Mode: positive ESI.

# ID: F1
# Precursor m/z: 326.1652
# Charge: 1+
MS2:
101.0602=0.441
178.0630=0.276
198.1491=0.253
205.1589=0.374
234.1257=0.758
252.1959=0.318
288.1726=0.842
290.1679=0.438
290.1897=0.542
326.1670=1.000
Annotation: Mass differences fit HCl to 290.1897. By mass alone: 101.0602 C5H9O2+. Formula: undetermined. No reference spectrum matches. Elutes at 6.8 min.

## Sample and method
Source given for the study: environmental samples
MS platform: Q Exactive
Preparation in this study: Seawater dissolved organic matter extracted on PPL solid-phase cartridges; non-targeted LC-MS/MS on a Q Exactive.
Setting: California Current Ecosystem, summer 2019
Extract: PPL solid-phase extraction
Material: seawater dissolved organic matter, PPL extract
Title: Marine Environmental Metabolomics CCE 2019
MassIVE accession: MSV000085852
